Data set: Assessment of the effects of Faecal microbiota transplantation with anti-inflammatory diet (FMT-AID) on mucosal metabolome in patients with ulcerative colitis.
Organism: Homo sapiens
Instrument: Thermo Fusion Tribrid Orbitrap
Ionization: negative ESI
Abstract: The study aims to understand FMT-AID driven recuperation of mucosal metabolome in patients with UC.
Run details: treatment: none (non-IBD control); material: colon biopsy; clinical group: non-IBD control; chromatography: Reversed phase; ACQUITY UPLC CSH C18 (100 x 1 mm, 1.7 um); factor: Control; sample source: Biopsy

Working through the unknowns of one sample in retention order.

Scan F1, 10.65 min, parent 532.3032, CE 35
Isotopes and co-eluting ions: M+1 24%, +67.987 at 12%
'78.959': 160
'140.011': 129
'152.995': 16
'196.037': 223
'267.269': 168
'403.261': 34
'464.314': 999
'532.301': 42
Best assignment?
A weak lead: LPE O-18:1, C23H48NO6P, [M-H+HCOONa]-. Another ion of the same compound would help confirm this.
Assigned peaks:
  78.959: O3P-
  267.269: C18H35O-
  464.314: C23H47NO6P-
  532.301: C24H48NNaO8P- (precursor)

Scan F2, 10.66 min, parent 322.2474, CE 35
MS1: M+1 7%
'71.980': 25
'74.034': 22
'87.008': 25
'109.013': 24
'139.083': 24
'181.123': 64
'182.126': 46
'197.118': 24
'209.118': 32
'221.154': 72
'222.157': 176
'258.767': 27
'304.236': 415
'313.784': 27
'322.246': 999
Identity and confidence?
Composition C20H33O3-; not identified further. The selected precursor is its M+1 isotope peak.

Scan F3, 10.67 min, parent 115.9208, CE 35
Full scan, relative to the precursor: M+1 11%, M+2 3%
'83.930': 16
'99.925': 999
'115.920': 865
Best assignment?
Reads as inorganic or metal-containing ion. This scan alone may not settle the call.

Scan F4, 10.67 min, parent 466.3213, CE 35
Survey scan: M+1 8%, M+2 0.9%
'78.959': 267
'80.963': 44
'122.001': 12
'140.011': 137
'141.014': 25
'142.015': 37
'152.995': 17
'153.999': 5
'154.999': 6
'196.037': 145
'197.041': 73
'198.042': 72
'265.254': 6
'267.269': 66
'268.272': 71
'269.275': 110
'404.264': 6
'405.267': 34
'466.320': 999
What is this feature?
Tentative composition C23H47NO6P-. The selected precursor is its M+2 isotope peak.

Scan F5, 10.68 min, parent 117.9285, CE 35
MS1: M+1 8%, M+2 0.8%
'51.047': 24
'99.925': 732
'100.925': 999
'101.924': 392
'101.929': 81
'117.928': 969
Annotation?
Reads as inorganic or metal-containing ion. This scan alone may not settle the call.

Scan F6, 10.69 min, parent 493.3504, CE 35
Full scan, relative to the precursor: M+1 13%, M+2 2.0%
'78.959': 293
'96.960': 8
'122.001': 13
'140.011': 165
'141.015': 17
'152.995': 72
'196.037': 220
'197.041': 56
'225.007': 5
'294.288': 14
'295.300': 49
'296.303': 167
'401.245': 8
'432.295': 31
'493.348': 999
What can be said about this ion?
Composition C25H51NO6P-; not identified further. Likely class: Glycerophospholipids. The selected precursor is its M+1 isotope peak.

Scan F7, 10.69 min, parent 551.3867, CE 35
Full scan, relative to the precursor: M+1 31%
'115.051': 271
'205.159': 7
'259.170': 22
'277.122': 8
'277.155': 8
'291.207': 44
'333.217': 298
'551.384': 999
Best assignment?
Likely Antioxidant 1024, CC(C)(C)c1cc(CCC(=O)NNC(=O)CCc2cc(C(C)(C)C)c(O)c(C(C)(C)C)c2)cc(C(C)(C)C)c1O (C34H52N2O4, [M-H]-). Likely class: Benzene and substituted derivatives.
Assigned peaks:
  115.051: C4H7N2O2-
  259.170: C17H23O2- (*C(=O)CCc1cc(C(C)(C)C)c(O)c(C(C)(C)C)c1)
  291.207: C17H27N2O2- (*NNC(=O)CCc1cc(C(C)(C)C)c(O)c(C(C)(C)C)c1)
  333.217: C19H29N2O3- (*CC(=O)NNC(=O)CCc1cc(C(C)(C)C)c(O)c(C(C)(C)C)c1)
  551.384: C34H51N2O4- (precursor)
Chance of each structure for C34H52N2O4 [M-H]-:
  Antioxidant 1024, CC(C)(C)c1cc(CCC(=O)NNC(=O)CCc2cc(C(C)(C)C)c(O)c(C(C)(C)C)c2)cc(C(C)(C)C)c1O 77%
  CCCCc1cc(CCC(=O)NNC(=O)CCc2cc(CCCC)c(O)c(CCCC)c2)cc(CCCC)c1O 5%
  CC(C)(C)c1c(O)ccc(CCC(=O)NNC(=O)CCc2ccc(O)c(C(C)(C)C)c2C(C)(C)C)c1C(C)(C)C 3%
  other 15%

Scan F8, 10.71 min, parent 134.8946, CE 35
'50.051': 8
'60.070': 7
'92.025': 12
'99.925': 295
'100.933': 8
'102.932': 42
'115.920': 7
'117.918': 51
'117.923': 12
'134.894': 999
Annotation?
Reads as inorganic or metal-containing ion.

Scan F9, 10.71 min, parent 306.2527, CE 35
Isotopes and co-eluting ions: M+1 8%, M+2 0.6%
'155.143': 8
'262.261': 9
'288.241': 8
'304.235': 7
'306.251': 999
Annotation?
Composition C20H33O2-; not identified further. The selected precursor is its M+1 isotope peak.

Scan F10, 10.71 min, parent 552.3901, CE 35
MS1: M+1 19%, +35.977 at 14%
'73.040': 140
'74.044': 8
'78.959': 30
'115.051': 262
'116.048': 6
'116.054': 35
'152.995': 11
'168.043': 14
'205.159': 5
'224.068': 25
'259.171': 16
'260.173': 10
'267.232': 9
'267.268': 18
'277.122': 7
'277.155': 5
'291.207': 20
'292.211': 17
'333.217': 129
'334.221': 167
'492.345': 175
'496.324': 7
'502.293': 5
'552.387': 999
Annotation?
Likely Antioxidant 1024, CC(C)(C)c1cc(CCC(=O)NNC(=O)CCc2cc(C(C)(C)C)c(O)c(C(C)(C)C)c2)cc(C(C)(C)C)c1O (C34H52N2O4, [M-H]-). Likely class: Benzene and substituted derivatives. The selected precursor is its M+1 isotope peak.

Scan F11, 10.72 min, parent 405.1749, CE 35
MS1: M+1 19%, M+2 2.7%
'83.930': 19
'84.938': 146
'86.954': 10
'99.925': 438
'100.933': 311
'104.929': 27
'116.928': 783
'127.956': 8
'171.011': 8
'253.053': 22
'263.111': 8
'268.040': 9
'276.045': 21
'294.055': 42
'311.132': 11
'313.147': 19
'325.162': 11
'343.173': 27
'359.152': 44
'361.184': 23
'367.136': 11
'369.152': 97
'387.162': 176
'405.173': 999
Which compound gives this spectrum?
Precursor loses H2O to 387.162, 2 H2O to 369.152.

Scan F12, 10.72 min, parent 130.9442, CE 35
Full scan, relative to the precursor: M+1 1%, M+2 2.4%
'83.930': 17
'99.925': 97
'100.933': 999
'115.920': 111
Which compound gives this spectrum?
Reads as inorganic or metal-containing ion.

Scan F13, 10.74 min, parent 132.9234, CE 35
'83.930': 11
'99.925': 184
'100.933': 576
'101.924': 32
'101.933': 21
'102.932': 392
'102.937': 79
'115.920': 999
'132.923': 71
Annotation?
Reads as inorganic or metal-containing ion.

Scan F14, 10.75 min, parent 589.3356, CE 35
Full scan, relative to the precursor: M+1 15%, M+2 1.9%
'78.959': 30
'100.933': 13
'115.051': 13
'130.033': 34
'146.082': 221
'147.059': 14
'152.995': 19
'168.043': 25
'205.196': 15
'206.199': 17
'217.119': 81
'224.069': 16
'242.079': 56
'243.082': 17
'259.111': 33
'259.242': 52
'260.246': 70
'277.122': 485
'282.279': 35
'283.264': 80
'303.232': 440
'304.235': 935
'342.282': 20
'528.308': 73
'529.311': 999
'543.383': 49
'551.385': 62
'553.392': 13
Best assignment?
Composition C29H51NO9P-; not identified further. The selected precursor is its M+1 isotope peak.

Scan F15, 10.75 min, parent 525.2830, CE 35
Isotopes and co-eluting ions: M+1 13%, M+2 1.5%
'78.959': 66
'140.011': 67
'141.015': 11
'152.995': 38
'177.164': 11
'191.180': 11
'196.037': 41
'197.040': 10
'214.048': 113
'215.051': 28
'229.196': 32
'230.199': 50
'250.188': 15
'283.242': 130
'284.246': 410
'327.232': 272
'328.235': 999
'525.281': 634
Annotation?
Composition C27H43NO7P-; not identified further. The selected precursor is its M+1 isotope peak.

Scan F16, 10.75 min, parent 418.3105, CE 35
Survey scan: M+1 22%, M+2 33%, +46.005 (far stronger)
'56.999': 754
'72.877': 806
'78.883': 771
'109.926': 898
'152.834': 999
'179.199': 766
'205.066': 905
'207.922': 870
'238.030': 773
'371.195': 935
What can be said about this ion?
Composition C22H45NO4P-; not identified further. Another ion of the same compound would help confirm this. Some main peaks are unassigned, so the spectrum may be mixed.

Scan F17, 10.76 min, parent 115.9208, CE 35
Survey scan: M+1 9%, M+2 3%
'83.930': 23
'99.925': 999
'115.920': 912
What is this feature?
Reads as inorganic or metal-containing ion. This scan alone may not settle the call.

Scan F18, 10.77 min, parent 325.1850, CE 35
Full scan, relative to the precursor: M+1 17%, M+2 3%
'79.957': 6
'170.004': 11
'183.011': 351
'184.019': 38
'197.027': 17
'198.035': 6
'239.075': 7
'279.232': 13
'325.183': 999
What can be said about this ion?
Tentatively 4-dodecan-6-ylbenzenesulfonic acid, CCCCCCC(CCCCC)c1ccc(S(=O)(=O)O)cc1 or a related isomer (C18H30O3S, [M-H]-). Likely class: Benzene and substituted derivatives.
Assigned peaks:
  183.011: C8H7O3S-
  184.019: C8H8O3S-•
  197.027: C9H9O3S-
  325.183: C18H29O3S- (precursor)
Chance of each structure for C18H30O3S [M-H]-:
  4-dodecan-3-ylbenzenesulfonic acid, CCCCCCCCCC(CC)c1ccc(S(=O)(=O)O)cc1 30%
  4-dodecan-2-ylbenzenesulfonic acid, CCCCCCCCCCC(C)c1ccc(S(=O)(=O)O)cc1 9%
  4-dodecan-6-ylbenzenesulfonic acid, CCCCCCC(CCCCC)c1ccc(S(=O)(=O)O)cc1 3%
  4-(4,6,8-trimethylnonan-3-yl)benzenesulfonic acid, CCC(c1ccc(S(=O)(=O)O)cc1)C(C)CC(C)CC(C)C 3%
  other 55%

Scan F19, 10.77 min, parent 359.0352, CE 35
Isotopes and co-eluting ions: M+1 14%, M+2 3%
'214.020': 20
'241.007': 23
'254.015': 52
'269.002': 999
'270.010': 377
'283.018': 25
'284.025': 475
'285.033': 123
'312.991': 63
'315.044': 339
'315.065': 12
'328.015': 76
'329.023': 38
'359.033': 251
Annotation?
Formula candidates: C16H11N2O6S-, score 0.73. If right, neutral C16H12N2O6S, [M-H]-. If C16H11N2O6S-: main product ions: 315.044 C15H11N2O4S-, 285.033 C14H9N2O3S-. Precursor loses CO2 to 315.044, C2H2O3 to 285.033.
